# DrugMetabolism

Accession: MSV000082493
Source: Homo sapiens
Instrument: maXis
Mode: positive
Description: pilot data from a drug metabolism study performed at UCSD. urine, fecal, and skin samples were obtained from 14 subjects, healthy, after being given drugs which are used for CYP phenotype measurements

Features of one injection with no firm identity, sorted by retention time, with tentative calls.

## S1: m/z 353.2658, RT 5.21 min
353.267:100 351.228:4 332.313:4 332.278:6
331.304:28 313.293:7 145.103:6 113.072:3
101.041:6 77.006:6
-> Composition C19H38NaO4+; not identified further. Another ion of the same compound would help confirm this.

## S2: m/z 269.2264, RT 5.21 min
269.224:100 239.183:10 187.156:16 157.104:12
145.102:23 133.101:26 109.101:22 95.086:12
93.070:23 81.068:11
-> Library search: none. Tentative formulas, best first: C20H29+ (50% of fragment height). Small ions: 145.102 C11H13+, 133.101 C10H13+, 109.101 C8H13+, 93.070 C7H9+.

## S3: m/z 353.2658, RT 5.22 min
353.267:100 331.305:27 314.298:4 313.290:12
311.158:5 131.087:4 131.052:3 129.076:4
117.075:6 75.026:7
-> Composition C19H38NaO4+; not identified further. Another ion of the same compound would help confirm this.

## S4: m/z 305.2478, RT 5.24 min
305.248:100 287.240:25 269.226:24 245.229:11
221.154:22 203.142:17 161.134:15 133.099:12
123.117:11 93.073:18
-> Composition C20H33O2+; not identified further.

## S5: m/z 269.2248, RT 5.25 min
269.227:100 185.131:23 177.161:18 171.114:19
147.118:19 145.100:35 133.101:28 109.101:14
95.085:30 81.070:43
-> Best ion formula, uncertain: C20H29+. This scan alone may not settle the call.

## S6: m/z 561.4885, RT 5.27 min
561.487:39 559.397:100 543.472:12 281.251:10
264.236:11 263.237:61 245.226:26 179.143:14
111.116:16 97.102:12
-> Composition C36H65O4+; not identified further. This scan alone may not settle the call.

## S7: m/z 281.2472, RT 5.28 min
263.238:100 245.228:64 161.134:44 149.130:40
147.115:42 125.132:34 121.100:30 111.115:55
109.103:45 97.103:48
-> Composition C18H33O2+; not identified further. This scan alone may not settle the call. Much of the strong signal is not assigned to this ion.

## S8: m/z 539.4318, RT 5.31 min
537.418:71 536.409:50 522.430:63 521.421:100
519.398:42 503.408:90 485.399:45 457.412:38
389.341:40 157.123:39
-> Best ion formula, uncertain: C32H59O6+. This scan alone may not settle the call.

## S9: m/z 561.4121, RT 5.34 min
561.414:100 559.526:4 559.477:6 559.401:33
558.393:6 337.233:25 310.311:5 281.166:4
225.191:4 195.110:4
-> Best ion formula, uncertain: C32H58NaO6+. This scan alone may not settle the call.

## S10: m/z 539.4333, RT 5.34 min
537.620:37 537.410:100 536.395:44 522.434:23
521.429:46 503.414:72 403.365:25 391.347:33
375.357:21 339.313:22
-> Best ion formula, uncertain: C32H59O6+. This scan alone may not settle the call. Much of the strong signal is not assigned to this ion.

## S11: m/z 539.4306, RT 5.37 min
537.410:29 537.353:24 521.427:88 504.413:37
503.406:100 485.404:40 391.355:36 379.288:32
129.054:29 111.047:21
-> Best ion formula, uncertain: C32H59O6+.

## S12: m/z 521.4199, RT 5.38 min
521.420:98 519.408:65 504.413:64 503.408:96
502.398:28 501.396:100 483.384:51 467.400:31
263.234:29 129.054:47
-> Best ion formula, uncertain: C32H57O5+.

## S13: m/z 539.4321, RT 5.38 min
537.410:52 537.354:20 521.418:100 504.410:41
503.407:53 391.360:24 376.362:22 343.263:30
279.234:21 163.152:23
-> Best ion formula, uncertain: C32H59O6+. This scan alone may not settle the call.

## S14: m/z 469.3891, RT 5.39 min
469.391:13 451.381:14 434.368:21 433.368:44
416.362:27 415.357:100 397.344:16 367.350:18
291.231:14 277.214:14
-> Best ion formula, uncertain: C28H53O5+. This scan alone may not settle the call.

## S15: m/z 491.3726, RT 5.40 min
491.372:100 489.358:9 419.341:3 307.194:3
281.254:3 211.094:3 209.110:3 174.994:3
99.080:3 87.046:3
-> Best ion formula, uncertain: C30H51O5+.
